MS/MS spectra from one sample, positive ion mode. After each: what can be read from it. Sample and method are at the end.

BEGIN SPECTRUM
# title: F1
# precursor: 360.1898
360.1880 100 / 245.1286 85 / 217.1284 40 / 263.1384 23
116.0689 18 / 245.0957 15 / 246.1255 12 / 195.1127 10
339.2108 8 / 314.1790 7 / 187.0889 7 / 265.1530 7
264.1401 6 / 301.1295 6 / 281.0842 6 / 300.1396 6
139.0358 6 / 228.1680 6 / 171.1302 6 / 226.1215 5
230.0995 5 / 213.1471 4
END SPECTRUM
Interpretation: [M+H]+ of C19H25N3O4; a weak lead is Pro-Phe-Pro, O=C(NC(Cc1ccccc1)C(=O)N1CCCC1C(=O)O)C1CCCN1 or something close to it. Likely class: Polypeptides. Observed at 129 s.
Structure candidates for C19H25N3O4 [M+H]+, most likely first: Pro-Phe-Pro, O=C(NC(Cc1ccccc1)C(=O)N1CCCC1C(=O)O)C1CCCN1, p=66%; Phe-Pro-Pro, NC(Cc1ccccc1)C(=O)N1CCCC1C(=O)N1CCCC1C(=O)O, p=8%; not listed, p=26%
Peak formulas, by exact mass: 360.1880 = C19H26N3O4+ (precursor); 265.1530 = C14H21N2O3+ (C5H5NO lost); 263.1384 = C14H19N2O3+ (C5H7NO lost); 245.1286 = C14H17N2O2+ (C5H9NO2 lost); 245.0957 = C18H13O+ (CH13N3O3 lost); 228.1680 = C11H22N3O2+ (C8H4O2 lost); 226.1215 = C15H16NO+ (C4H10N2O3 lost); 213.1471 = C12H21O3+ (C7H5N3O lost); 195.1127 = C10H15N2O2+ (C9H11NO2 lost); 116.0689 = C5H10NO2+

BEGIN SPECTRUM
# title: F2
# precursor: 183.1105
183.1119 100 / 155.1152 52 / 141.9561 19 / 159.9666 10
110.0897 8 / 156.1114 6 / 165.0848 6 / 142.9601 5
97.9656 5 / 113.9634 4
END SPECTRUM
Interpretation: Ion formula probably C9H15N2O2+. This scan alone may not settle the call. Observed at 142 s.

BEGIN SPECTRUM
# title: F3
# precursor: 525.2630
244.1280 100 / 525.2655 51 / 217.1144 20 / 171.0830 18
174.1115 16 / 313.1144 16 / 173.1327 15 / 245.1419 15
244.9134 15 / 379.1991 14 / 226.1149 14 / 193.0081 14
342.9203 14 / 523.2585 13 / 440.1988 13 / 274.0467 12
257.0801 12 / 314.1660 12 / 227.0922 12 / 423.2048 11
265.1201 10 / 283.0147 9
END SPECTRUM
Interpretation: Likely formula C23H36N6O8 ([M+H]+, ion C23H37N6O8+). This scan alone may not settle the call. Observed at 144 s.
Peak formulas, by exact mass: 440.1988 = C20H30N3O8+ (C3H7N3 lost); 313.1144 = C12H17N4O6+; 244.1280 = C10H18N3O4+; 226.1149 = C5H16N5O5+; 174.1115 = C8H16NO3+; 173.1327 = C13H17+

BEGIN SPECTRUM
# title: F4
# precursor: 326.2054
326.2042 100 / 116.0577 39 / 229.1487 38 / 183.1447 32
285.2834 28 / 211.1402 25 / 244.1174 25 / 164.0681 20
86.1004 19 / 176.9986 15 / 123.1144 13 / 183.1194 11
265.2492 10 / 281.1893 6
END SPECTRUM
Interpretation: Ion formula probably C16H28N3O4+. Observed at 126 s.

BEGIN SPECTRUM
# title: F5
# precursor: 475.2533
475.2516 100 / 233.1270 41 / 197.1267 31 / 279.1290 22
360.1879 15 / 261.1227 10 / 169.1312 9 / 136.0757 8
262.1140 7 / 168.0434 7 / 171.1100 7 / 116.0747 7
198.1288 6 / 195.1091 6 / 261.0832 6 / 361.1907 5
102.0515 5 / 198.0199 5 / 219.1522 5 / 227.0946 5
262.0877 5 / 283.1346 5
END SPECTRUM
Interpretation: Likely formula C24H34N4O6 ([M+H]+, ion C24H35N4O6+). This scan alone may not settle the call. Observed at 146 s.
Structure candidates for C24H34N4O6 [M+H]+, most likely first: CC(C)C(N)C(=O)N1CCCC1C(=O)NC(Cc1ccc(O)cc1)C(=O)N1CCCC1C(=O)O (in silico), p=15%; not listed, p=85%
Peak formulas, by exact mass: 475.2516 = C24H35N4O6+ (precursor); 360.1879 = C19H26N3O4+ (C5H9NO2 lost); 279.1290 = C9H19N4O6+ (C15H16 lost); 261.1227 = C14H17N2O3+; 233.1270 = C13H17N2O2+; 197.1267 = C10H17N2O2+; 195.1091 = C5H15N4O4+; 169.1312 = C9H17N2O+; 168.0434 = C11H6NO+; 136.0757 = C8H10NO+

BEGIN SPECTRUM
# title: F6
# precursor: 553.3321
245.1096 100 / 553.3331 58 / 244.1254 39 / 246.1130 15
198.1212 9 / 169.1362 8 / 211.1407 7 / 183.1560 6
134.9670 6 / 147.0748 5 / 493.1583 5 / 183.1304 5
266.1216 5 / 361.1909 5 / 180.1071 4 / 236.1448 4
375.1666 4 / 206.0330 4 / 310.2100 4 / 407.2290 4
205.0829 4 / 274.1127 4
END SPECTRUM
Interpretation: Ion formula probably C26H45N6O7+. This scan alone may not settle the call. Observed at 145 s.
Structure candidates for C26H44N6O7 [M+H]+, most likely first: CC(C)CC(N)C(=O)N1CCCC1C(=O)NC(C(=O)N1CCCC1C(=O)NC(CCC(N)=O)C(=O)O)C(C)C, p=24%; not listed, p=76%
Peak formulas, by exact mass: 553.3331 = C26H45N6O7+ (precursor); 361.1909 = C23H25N2O2+ (C3H20N4O5 lost); 244.1254 = C5H18N5O6+; 236.1448 = C17H18N+; 211.1407 = C6H19N4O4+; 147.0748 = C5H11N2O3+

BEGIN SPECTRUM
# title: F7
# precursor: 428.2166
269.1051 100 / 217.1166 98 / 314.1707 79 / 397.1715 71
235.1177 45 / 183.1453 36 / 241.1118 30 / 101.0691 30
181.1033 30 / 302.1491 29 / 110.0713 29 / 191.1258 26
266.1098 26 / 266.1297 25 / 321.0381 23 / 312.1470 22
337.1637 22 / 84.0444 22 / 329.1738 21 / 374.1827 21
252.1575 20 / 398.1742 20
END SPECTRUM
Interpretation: Mass differences fit CH5N to 397.1715, 3 H2O to 374.1827. Low-mass fragments fit 101.0691 C4H9N2O+. Observed at 135 s.

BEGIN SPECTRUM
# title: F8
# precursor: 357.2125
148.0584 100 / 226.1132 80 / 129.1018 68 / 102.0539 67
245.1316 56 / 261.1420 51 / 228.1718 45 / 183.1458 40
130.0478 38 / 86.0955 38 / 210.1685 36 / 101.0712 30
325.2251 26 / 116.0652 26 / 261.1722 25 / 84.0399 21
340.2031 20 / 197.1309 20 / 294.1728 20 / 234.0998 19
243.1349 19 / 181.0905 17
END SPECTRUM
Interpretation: Ion formula C16H29N4O5+; adduct and structure open. This scan alone may not settle the call. Observed at 137 s.
Peak formulas, by exact mass: 261.1722 = C14H21N4O+ (C2H8O4 lost); 261.1420 = C11H21N2O5+ (C5H8N2 lost); 243.1349 = C11H19N2O4+ (C5H10N2O lost); 181.0905 = C4H13N4O4+ (C12H16O lost); 129.1018 = C6H13N2O+; 102.0539 = C4H8NO2+; 101.0712 = C4H9N2O+; 86.0955 = C5H12N+

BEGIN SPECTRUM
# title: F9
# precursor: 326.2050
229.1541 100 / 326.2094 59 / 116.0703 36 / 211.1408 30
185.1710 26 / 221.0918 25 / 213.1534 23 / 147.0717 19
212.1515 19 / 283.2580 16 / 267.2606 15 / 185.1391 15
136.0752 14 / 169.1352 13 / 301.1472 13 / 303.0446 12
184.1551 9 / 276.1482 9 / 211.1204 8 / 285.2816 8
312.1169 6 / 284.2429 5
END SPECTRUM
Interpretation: Ion formula probably C16H28N3O4+. This scan alone may not settle the call. Observed at 127 s.

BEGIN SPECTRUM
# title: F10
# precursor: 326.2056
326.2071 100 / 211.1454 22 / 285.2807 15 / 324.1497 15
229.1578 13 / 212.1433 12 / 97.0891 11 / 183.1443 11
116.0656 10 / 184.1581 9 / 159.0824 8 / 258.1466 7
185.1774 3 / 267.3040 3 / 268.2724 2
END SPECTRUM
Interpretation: Likely formula C16H27N3O4 ([M+H]+, ion C16H28N3O4+). This scan alone may not settle the call. Observed at 129 s.
Structure candidates for C16H27N3O4 [M+H]+, most likely first: Pro-Leu-Pro, CC(C)CC(NC(=O)C1CCCN1)C(=O)N1CCCC1C(=O)O, p=19%; Pro-Ile-Pro, CCC(C)C(NC(=O)C1CCCN1)C(=O)N1CCCC1C(=O)O, p=12%; CC(C)C(NC(=O)C1CCN(C(=O)C2CCCN2)CC1)C(=O)O, p=3%; not listed, p=66%
Peak formulas, by exact mass: 326.2071 = C16H28N3O4+ (precursor); 212.1433 = C15H18N+ (CH10N2O4 lost); 211.1454 = C11H19N2O2+ (C5H9NO2 lost)

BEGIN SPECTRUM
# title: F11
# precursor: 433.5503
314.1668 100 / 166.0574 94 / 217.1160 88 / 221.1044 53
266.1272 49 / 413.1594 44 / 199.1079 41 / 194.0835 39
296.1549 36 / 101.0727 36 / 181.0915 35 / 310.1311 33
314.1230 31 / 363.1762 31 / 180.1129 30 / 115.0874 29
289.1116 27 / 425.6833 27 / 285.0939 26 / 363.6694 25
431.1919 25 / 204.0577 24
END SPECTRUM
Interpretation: Low-mass fragments fit 115.0874 C5H11N2O+. Observed at 130 s.

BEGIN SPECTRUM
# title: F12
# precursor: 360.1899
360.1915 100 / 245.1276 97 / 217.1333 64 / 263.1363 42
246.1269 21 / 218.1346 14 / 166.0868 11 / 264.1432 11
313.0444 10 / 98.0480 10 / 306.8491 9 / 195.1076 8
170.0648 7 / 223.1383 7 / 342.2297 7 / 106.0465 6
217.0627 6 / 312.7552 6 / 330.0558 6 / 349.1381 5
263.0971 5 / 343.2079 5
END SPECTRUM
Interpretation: [M+H]+ of C19H25N3O4; a weak lead is Pro-Phe-Pro, O=C(NC(Cc1ccccc1)C(=O)N1CCCC1C(=O)O)C1CCCN1 or something close to it. Likely class: Polypeptides. Observed at 130 s.
Structure candidates for C19H25N3O4 [M+H]+, most likely first: Pro-Phe-Pro, O=C(NC(Cc1ccccc1)C(=O)N1CCCC1C(=O)O)C1CCCN1, p=67%; Phe-Pro-Pro, NC(Cc1ccccc1)C(=O)N1CCCC1C(=O)N1CCCC1C(=O)O, p=8%; not listed, p=25%
Peak formulas, by exact mass: 360.1915 = C19H26N3O4+ (precursor); 263.1363 = C14H19N2O3+ (C5H7NO lost); 246.1269 = C18H16N+ (CH10N2O4 lost); 245.1276 = C14H17N2O2+ (C5H9NO2 lost); 217.1333 = C13H17N2O+ (C6H9NO3 lost); 217.0627 = C16H9O+ (C3H17N3O3 lost); 166.0868 = C9H12NO2+ (C10H14N2O2 lost)

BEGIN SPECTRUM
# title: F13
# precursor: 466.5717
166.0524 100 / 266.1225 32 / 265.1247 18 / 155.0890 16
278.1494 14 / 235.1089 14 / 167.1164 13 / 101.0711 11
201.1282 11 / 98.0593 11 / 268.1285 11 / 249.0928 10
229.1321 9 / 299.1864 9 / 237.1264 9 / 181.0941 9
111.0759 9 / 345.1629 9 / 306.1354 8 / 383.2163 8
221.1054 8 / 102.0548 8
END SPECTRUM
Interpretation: Low-mass fragments fit 102.0548 C4H8NO2+, 101.0711 C4H9N2O+. Observed at 142 s.

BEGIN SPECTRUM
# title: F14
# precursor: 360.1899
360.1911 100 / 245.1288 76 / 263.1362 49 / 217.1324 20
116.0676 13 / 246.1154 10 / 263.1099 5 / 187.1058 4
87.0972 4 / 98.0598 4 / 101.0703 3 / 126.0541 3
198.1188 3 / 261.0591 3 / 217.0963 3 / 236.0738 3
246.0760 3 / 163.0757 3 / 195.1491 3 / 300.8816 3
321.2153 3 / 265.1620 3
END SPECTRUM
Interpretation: [M+H]+ of C19H25N3O4; a weak lead is Pro-Phe-Pro, O=C(NC(Cc1ccccc1)C(=O)N1CCCC1C(=O)O)C1CCCN1 or something close to it. Likely class: Polypeptides. Observed at 131 s.
Structure candidates for C19H25N3O4 [M+H]+, most likely first: Pro-Phe-Pro, O=C(NC(Cc1ccccc1)C(=O)N1CCCC1C(=O)O)C1CCCN1, p=67%; Phe-Pro-Pro, NC(Cc1ccccc1)C(=O)N1CCCC1C(=O)N1CCCC1C(=O)O, p=8%; not listed, p=25%
Peak formulas, by exact mass: 360.1911 = C19H26N3O4+ (precursor); 263.1362 = C14H19N2O3+ (C5H7NO lost); 246.0760 = C13H12NO4+ (C6H14N2 lost); 245.1288 = C14H17N2O2+ (C5H9NO2 lost); 217.1324 = C13H17N2O+ (C6H9NO3 lost); 217.0963 = C12H13N2O2+ (C7H13NO2 lost); 187.1058 = C8H15N2O3+ (C11H11NO lost); 163.0757 = C10H11O2+ (C9H15N3O2 lost); 126.0541 = C6H8NO2+; 101.0703 = C4H9N2O+; 98.0598 = C5H8NO+

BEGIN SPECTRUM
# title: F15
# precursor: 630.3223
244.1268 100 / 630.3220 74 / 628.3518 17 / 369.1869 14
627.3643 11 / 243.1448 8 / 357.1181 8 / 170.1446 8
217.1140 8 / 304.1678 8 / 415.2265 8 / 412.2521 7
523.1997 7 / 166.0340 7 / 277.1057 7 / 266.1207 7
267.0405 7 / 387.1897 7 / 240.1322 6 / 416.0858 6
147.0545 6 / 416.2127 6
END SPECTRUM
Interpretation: Likely formula C30H43N7O8 ([M+H]+, ion C30H44N7O8+). Likely class: Polypeptides. This scan alone may not settle the call. Observed at 139 s.
Structure candidates for C30H43N7O8 [M+H]+, most likely first: NCCCCC(NC(=O)C1CCC(=O)N1)C(=O)NC(Cc1ccccc1)C(=O)N1CCCC1C(=O)NC(CCC(N)=O)C(=O)O (in silico), p=21%; not listed, p=79%
Peak formulas, by exact mass: 630.3220 = C30H44N7O8+ (precursor); 416.0858 = C17H14N5O8+; 357.1181 = C17H17N4O5+; 243.1448 = C10H19N4O3+; 240.1322 = C11H18N3O3+; 147.0545 = C8H7N2O+

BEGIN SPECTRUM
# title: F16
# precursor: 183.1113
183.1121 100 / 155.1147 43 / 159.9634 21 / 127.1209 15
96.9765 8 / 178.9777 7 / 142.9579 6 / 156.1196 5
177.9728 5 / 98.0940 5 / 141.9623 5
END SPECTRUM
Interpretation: Ion formula C9H15N2O2+; adduct and structure open. This scan alone may not settle the call. Observed at 138 s.

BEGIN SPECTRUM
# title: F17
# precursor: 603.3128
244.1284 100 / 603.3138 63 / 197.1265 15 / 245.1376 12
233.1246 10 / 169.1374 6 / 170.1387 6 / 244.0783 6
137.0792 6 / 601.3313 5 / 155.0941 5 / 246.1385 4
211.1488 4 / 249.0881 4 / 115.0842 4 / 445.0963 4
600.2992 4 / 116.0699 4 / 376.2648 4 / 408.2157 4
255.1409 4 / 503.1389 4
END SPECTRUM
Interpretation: Ion formula probably C29H43N6O8+. Observed at 132 s.
Structure candidates for C29H42N6O8 [M+H]+, most likely first: CC(C)C(N)C(=O)N1CCCC1C(=O)NC(Cc1ccc(O)cc1)C(=O)N1CCCC1C(=O)NC(CCC(N)=O)C(=O)O, p=25%; CC(C)C(NC(=O)C1CCCN1)C(=O)NC(Cc1ccc(O)cc1)C(=O)NC(CCC(N)=O)C(=O)N1CCCC1C(=O)O (in silico), p=3%; not listed, p=72%
Peak formulas, by exact mass: 603.3138 = C29H43N6O8+ (precursor); 244.1284 = C10H18N3O4+; 233.1246 = C8H17N4O4+; 197.1265 = C10H17N2O2+; 170.1387 = C7H16N5+

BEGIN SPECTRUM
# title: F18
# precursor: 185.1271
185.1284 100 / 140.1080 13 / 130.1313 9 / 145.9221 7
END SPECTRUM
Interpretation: Ion formula probably C9H17N2O2+. This scan alone may not settle the call. Observed at 131 s.

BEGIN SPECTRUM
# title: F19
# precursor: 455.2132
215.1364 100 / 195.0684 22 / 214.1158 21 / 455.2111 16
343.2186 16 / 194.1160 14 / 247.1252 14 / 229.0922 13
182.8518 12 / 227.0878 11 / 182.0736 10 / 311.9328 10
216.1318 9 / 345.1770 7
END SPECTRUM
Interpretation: Ion formula C20H31N4O8+; adduct and structure open. This scan alone may not settle the call. Observed at 133 s.
Structure candidates for C20H32N4O9 [M+H-H2O]+, most likely first: CC(C)C(NC(=O)C1CCCN1C(=O)C(CCC(=O)O)NC(=O)C(N)CCC(=O)O)C(=O)O (in silico), p=17%; not listed, p=83%
Peak formulas, by exact mass: 455.2111 = C20H31N4O8+ (precursor); 343.2186 = C17H31N2O5+ (C3N2O3 lost); 247.1252 = C10H19N2O5+; 227.0878 = C6H15N2O7+; 216.1318 = C9H18N3O3+; 215.1364 = C10H19N2O3+; 214.1158 = C9H16N3O3+; 194.1160 = C11H16NO2+

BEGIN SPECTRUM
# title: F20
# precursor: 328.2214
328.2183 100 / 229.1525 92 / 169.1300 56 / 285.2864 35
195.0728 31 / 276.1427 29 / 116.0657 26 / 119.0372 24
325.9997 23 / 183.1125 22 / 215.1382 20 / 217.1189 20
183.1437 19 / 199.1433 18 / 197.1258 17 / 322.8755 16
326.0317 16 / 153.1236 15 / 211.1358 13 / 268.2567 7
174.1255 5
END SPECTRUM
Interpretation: Likely formula C16H29N3O4 ([M+H]+, ion C16H30N3O4+). Observed at 142 s.

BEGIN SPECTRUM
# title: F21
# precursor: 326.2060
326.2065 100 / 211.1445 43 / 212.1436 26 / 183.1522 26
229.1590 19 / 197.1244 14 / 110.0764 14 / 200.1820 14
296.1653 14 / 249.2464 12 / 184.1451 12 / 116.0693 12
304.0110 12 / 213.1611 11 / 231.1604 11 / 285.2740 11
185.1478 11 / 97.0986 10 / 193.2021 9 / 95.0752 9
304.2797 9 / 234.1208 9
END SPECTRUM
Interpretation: Ion formula probably C16H28N3O4+. This scan alone may not settle the call. Observed at 131 s.

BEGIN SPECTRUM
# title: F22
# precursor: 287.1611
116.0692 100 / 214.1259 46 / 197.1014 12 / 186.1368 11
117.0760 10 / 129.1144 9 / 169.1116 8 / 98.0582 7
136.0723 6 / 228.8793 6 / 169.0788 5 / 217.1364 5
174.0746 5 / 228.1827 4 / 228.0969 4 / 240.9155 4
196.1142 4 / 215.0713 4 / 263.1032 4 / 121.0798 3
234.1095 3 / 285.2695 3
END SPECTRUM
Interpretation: Ion formula probably C13H23N2O5+. This scan alone may not settle the call. Observed at 144 s.
Peak formulas, by exact mass: 174.0746 = C7H12NO4+ (C6H11NO lost); 116.0692 = C5H10NO2+ (C8H13NO3 lost); 98.0582 = C5H8NO+ (C8H15NO4 lost)

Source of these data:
Organism: Staphylococcus aureus
Mass spectrometer: maXis
Clinical group: atopic dermatitis
Material: bacterial isolate extract
Extract: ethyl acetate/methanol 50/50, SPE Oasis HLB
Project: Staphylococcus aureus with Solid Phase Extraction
